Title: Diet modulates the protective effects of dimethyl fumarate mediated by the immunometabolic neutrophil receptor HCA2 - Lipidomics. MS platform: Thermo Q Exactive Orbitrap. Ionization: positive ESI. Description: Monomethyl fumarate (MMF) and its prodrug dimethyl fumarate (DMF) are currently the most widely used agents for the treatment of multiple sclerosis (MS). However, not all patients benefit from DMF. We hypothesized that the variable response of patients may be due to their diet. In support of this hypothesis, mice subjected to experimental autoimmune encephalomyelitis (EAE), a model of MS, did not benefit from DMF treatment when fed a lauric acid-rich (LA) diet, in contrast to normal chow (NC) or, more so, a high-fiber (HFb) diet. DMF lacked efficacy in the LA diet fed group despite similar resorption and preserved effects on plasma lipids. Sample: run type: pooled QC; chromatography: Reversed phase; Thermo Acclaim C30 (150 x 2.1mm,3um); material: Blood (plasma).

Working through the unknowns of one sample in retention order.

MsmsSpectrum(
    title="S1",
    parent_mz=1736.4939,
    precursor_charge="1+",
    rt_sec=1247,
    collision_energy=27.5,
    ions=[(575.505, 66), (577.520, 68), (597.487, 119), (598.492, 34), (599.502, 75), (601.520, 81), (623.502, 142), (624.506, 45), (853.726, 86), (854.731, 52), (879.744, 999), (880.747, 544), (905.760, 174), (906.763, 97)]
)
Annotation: Ion formula C110H200NaO12+; adduct and structure open. This ion alone may not settle the call. Much of the strong signal is not assigned to this ion.

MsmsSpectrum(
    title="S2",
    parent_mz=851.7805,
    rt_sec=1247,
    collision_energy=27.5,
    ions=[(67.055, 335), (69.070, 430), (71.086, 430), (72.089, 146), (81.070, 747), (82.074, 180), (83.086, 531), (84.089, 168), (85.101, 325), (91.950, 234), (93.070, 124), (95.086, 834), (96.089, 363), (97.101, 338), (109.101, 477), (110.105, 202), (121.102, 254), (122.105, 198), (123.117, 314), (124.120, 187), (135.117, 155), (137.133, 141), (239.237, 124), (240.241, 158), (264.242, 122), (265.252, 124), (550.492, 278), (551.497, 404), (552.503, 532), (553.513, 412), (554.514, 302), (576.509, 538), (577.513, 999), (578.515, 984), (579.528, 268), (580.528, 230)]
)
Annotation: Best ion formula, uncertain: C52H103N2O6+. This ion alone may not settle the call. Confidence 0.71.
Annotated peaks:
- 580.528 = C36H70NO4+
- 578.515 = C36H68NO4+
- 577.513 = C32H69N2O6+
- 554.514 = C34H68NO4+
- 552.503 = C34H66NO4+
- 265.252 = C18H33O+
- 239.237 = C16H31O+
- 137.133 = C10H17+
- 135.117 = C10H15+
- 123.117 = C9H15+
- 121.102 = C9H13+
- 109.101 = C8H13+
- 97.101 = C7H13+
- 95.086 = C7H11+
- 93.070 = C7H9+
- 85.101 = C6H13+
- 83.086 = C6H11+
- 81.070 = C6H9+
- 71.086 = C5H11+
- 69.070 = C5H9+
- 67.055 = C5H7+

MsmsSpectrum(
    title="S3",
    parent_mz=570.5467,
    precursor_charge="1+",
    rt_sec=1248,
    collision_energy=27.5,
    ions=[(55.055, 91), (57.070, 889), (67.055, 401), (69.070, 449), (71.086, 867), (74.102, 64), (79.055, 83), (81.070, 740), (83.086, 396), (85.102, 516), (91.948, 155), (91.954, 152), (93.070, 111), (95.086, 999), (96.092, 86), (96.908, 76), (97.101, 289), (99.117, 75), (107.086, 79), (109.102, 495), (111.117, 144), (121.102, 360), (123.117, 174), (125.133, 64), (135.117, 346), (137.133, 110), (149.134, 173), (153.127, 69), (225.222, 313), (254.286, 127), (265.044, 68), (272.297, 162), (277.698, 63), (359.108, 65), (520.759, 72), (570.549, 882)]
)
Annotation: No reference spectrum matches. Tentative formulas, best first: C35H72NO4+ 0.80. Under C35H72NO4+: peaks explained: 272.297 C17H38NO+, 254.286 C17H36N+, 225.222 C15H29O+, 153.127 C10H17O+, 149.134 C11H17+, 137.133 C10H17+, 135.117 C10H15+, 125.133 C9H17+, 123.117 C9H15+, 121.102 C9H13+, 111.117 C8H15+, 109.102 C8H13+, 107.086 C8H11+, 99.117 C7H15+, 97.101 C7H13+, 95.086 C7H11+, 93.070 C7H9+, 85.102 C6H13+, 83.086 C6H11+, 81.070 C6H9+, 79.055 C6H7+, 71.086 C5H11+, 69.070 C5H9+, 67.055 C5H7+, 57.070 C4H9+, 55.055 C4H7+.

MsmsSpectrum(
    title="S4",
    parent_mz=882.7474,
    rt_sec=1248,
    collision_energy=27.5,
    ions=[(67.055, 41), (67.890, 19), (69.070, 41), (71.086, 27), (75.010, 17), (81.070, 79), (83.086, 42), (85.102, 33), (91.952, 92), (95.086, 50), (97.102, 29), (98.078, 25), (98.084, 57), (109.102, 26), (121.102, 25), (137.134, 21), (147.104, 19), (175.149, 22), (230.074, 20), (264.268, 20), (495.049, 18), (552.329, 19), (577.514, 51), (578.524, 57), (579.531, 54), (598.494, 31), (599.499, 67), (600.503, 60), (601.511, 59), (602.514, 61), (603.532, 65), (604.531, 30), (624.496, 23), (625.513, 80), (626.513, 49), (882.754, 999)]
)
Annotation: Best ion formula, uncertain: C54H101NNaO6+. This ion alone may not settle the call. Confidence 0.82.
Annotated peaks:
- 882.754 = C54H101NNaO6+ precursor
- 626.513 = C38H69NNaO4+
- 624.496 = C38H67NNaO4+
- 603.532 = C37H72NaO4+
- 601.511 = C38H67NO4+•
- 600.503 = C38H66NO4+
- 599.499 = C37H68NaO4+
- 598.494 = C37H67NaO4+•
- 579.531 = C35H72NaO4+
- 577.514 = C35H70NaO4+
- 175.149 = C13H19+
- 147.104 = C10H13N+•
- 137.134 = C10H17+
- 121.102 = C9H13+
- 109.102 = C8H13+
- 97.102 = C7H13+
- 95.086 = C7H11+
- 85.102 = C6H13+
- 83.086 = C6H11+
- 81.070 = C6H9+
- 71.086 = C5H11+
- 69.070 = C5H9+
- 67.055 = C5H7+

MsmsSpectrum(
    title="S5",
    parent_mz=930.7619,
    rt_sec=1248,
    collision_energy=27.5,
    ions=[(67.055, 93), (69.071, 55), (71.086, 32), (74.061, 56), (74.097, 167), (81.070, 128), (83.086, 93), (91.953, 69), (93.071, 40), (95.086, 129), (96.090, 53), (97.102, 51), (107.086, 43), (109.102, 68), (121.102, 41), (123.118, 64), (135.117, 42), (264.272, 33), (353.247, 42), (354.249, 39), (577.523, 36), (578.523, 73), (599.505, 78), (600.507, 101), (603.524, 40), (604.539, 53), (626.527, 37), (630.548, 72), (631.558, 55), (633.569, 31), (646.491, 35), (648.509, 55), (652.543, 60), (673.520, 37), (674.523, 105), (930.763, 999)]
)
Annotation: Ion formula C59H102NaO6+; adduct and structure open. Class: Glycerolipids. The selected precursor is its M+1 isotope peak. Confidence 0.93.

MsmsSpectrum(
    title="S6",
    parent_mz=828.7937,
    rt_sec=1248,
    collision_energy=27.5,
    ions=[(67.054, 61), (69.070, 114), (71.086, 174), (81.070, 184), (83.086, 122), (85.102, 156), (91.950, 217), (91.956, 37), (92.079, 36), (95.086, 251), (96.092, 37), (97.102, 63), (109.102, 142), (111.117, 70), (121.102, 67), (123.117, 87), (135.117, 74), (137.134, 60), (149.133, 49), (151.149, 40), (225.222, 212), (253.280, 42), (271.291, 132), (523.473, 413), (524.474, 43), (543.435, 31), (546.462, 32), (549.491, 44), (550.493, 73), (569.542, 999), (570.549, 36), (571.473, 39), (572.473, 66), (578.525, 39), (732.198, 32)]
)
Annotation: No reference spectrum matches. No confident formula. Small ions: 137.134 C10H17+, 135.117 C10H15+, 123.117 C9H15+, 121.102 C9H13+, 111.117 C8H15+, 109.102 C8H13+, 97.102 C7H13+, 95.086 C7H11+, 85.102 C6H13+, 83.086 C6H11+, 81.070 C6H9+, 71.086 C5H11+, 69.070 C5H9+, 67.054 C5H7+.

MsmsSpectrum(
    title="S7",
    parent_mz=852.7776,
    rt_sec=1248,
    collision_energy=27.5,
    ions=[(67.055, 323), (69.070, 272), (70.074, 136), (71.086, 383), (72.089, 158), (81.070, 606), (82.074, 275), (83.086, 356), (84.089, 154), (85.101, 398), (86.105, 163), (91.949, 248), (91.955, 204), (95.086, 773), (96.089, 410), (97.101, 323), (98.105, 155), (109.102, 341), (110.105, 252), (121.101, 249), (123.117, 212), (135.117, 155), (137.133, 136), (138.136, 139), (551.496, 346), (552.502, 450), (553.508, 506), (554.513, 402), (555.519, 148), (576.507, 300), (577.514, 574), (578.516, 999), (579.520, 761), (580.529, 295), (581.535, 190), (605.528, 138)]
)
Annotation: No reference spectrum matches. No confident formula. Small ions: 137.133 C10H17+, 135.117 C10H15+, 123.117 C9H15+, 121.101 C9H13+, 109.102 C8H13+, 97.101 C7H13+, 95.086 C7H11+, 85.101 C6H13+, 83.086 C6H11+, 81.070 C6H9+, 71.086 C5H11+, 69.070 C5H9+, 67.055 C5H7+.

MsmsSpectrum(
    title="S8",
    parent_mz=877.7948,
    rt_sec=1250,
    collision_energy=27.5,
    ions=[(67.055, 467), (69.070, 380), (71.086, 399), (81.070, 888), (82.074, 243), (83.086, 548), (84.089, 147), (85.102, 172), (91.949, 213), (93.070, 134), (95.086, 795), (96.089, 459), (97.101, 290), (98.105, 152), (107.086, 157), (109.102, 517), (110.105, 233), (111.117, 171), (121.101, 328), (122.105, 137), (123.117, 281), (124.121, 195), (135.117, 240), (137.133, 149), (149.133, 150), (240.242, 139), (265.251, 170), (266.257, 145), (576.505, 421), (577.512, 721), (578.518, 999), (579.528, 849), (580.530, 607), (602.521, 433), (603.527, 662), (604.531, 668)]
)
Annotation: Best ion formula, uncertain: C54H105N2O6+. This ion alone may not settle the call. Confidence 0.70.
Annotated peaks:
- 604.531 = C38H70NO4+
- 603.527 = C38H69NO4+•
- 580.530 = C36H70NO4+
- 578.518 = C36H68NO4+
- 577.512 = C32H69N2O6+
- 149.133 = C11H17+
- 137.133 = C10H17+
- 135.117 = C10H15+
- 123.117 = C9H15+
- 121.101 = C9H13+
- 111.117 = C8H15+
- 109.102 = C8H13+
- 107.086 = C8H11+
- 97.101 = C7H13+
- 95.086 = C7H11+
- 93.070 = C7H9+
- 85.102 = C6H13+
- 83.086 = C6H11+
- 81.070 = C6H9+
- 71.086 = C5H11+
- 69.070 = C5H9+
- 67.055 = C5H7+

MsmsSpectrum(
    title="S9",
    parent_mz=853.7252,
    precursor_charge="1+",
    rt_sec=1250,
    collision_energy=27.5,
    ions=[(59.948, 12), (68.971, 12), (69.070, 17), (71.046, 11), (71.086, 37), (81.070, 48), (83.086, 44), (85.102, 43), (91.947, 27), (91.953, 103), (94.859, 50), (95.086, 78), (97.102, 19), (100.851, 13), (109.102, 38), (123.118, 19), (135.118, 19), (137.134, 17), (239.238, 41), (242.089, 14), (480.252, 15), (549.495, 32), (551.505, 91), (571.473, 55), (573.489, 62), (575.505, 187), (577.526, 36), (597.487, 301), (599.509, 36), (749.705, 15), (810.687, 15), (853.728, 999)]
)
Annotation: Likely formula C53H98O6 ([M+Na]+, ion C53H98NaO6+). Class: Glycerolipids. Confidence 0.87.
Annotated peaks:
- 853.728 = C53H98NaO6+ precursor
- 599.509 = C39H67O4+
- 597.487 = C37H66NaO4+
- 239.238 = C16H31O+
- 137.134 = C10H17+
- 135.118 = C10H15+
- 123.118 = C9H15+
- 109.102 = C8H13+
- 97.102 = C7H13+
- 95.086 = C7H11+
- 85.102 = C6H13+
- 83.086 = C6H11+
- 81.070 = C6H9+
- 71.086 = C5H11+
- 69.070 = C5H9+

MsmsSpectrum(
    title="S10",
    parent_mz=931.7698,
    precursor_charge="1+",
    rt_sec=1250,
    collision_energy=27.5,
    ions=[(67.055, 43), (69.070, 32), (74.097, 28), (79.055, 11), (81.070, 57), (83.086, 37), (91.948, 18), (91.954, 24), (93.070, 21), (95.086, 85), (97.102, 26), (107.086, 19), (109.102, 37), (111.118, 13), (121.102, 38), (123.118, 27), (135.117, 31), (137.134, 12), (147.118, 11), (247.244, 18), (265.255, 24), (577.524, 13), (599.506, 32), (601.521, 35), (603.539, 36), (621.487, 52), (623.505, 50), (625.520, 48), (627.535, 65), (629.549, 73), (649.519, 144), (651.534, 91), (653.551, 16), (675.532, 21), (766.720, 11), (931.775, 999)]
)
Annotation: Likely formula C59H104O6 ([M+Na]+, ion C59H104NaO6+). Class: Glycerolipids. Confidence 0.90.
Annotated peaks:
- 931.775 = C59H104NaO6+ precursor
- 675.532 = C43H72NaO4+
- 577.524 = C37H69O4+
- 265.255 = C18H33O+
- 247.244 = C18H31+
- 147.118 = C11H15+
- 137.134 = C10H17+
- 135.117 = C10H15+
- 123.118 = C9H15+
- 121.102 = C9H13+
- 111.118 = C8H15+
- 109.102 = C8H13+
- 107.086 = C8H11+
- 97.102 = C7H13+
- 95.086 = C7H11+
- 93.070 = C7H9+
- 83.086 = C6H11+
- 81.070 = C6H9+
- 79.055 = C6H7+
- 69.070 = C5H9+
- 67.055 = C5H7+

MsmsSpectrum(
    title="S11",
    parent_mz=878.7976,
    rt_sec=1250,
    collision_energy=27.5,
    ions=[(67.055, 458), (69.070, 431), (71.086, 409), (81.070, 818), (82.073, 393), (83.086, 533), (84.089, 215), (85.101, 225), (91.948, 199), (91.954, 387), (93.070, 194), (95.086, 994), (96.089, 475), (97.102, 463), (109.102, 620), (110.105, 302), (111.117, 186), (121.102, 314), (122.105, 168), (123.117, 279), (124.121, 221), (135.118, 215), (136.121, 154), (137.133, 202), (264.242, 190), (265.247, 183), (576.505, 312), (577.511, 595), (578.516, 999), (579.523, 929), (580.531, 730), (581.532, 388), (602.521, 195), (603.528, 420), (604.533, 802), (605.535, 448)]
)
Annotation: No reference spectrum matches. No confident formula. Small ions: 137.133 C10H17+, 135.118 C10H15+, 123.117 C9H15+, 121.102 C9H13+, 111.117 C8H15+, 109.102 C8H13+, 97.102 C7H13+, 95.086 C7H11+, 93.070 C7H9+, 85.101 C6H13+, 83.086 C6H11+, 81.070 C6H9+, 71.086 C5H11+, 69.070 C5H9+, 67.055 C5H7+.

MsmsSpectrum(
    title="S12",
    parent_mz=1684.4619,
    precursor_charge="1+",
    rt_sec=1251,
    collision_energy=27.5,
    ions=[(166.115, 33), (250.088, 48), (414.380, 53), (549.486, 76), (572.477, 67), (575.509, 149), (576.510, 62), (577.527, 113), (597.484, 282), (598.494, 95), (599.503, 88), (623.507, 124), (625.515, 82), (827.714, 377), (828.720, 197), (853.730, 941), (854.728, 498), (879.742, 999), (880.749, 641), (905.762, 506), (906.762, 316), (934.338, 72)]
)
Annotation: Ion formula C106H196NaO12+; adduct and structure open. This ion alone may not settle the call. Much of the strong signal is not assigned to this ion.

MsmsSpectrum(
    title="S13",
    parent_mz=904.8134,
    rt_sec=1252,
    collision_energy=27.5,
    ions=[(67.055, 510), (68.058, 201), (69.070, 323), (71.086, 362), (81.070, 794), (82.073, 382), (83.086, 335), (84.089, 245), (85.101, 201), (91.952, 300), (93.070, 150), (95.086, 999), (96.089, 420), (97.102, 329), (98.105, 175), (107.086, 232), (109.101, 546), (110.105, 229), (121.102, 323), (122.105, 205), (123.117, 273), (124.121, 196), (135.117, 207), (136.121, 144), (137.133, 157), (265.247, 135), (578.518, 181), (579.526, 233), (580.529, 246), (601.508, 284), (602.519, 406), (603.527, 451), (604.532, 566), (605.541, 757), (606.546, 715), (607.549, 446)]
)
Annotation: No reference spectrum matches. No confident formula. Small ions: 137.133 C10H17+, 135.117 C10H15+, 123.117 C9H15+, 121.102 C9H13+, 109.101 C8H13+, 107.086 C8H11+, 97.102 C7H13+, 95.086 C7H11+, 93.070 C7H9+, 85.101 C6H13+, 83.086 C6H11+, 81.070 C6H9+, 71.086 C5H11+, 69.070 C5H9+, 67.055 C5H7+.

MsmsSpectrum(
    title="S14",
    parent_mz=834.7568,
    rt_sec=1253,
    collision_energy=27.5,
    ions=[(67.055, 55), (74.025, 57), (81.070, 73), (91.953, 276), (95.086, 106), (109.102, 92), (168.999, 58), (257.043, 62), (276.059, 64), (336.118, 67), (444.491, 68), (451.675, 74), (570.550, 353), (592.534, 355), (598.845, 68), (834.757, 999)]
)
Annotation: Best ion formula, uncertain: C52H100NO6+. This scan alone may not settle the call. Confidence 0.74.
Annotated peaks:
- 834.757 = C52H100NO6+ precursor
- 592.534 = C37H70NO4+
- 570.550 = C35H72NO4+
- 109.102 = C8H13+
- 95.086 = C7H11+
- 81.070 = C6H9+
- 67.055 = C5H7+

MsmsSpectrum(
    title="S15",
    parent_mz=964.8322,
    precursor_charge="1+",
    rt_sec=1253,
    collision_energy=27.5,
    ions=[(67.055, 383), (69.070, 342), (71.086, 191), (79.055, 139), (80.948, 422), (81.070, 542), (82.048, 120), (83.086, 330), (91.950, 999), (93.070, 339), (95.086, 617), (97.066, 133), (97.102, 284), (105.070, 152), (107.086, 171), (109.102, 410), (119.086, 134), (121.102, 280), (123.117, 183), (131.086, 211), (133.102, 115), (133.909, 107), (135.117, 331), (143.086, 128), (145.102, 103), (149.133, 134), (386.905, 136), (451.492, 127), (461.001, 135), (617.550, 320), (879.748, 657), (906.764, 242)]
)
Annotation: Best ion formula, uncertain: C62H110NO6+. Confidence 0.78.
Annotated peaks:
- 906.764 = C58H100NO6+
- 879.748 = C57H99O6+
- 617.550 = C40H73O4+
- 149.133 = C11H17+
- 145.102 = C11H13+
- 143.086 = C11H11+
- 135.117 = C10H15+
- 133.102 = C10H13+
- 131.086 = C10H11+
- 123.117 = C9H15+
- 121.102 = C9H13+
- 119.086 = C9H11+
- 109.102 = C8H13+
- 107.086 = C8H11+
- 105.070 = C8H9+
- 97.102 = C7H13+
- 97.066 = C6H9O+
- 95.086 = C7H11+
- 93.070 = C7H9+
- 83.086 = C6H11+
- 81.070 = C6H9+
- 79.055 = C6H7+
- 71.086 = C5H11+
- 69.070 = C5H9+
- 67.055 = C5H7+

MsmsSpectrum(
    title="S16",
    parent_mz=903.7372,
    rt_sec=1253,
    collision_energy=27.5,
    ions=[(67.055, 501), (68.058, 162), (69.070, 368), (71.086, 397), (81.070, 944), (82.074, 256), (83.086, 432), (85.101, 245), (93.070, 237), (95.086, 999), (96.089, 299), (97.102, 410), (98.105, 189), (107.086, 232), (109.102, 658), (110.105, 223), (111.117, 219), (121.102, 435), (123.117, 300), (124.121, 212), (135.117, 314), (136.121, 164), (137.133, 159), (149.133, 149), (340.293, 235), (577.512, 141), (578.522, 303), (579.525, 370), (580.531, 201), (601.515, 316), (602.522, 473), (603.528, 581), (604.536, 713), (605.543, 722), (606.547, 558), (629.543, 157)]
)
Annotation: Likely formula C57H100O6 ([M+Na]+, ion C57H100NaO6+). Confidence 0.71. The spectrum may be mixed.
Annotated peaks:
- 601.515 = C37H70NaO4+
- 149.133 = C11H17+
- 137.133 = C10H17+
- 135.117 = C10H15+
- 123.117 = C9H15+
- 121.102 = C9H13+
- 111.117 = C8H15+
- 109.102 = C8H13+
- 107.086 = C8H11+
- 97.102 = C7H13+
- 95.086 = C7H11+
- 93.070 = C7H9+
- 85.101 = C6H13+
- 83.086 = C6H11+
- 81.070 = C6H9+
- 71.086 = C5H11+
- 69.070 = C5H9+
- 67.055 = C5H7+
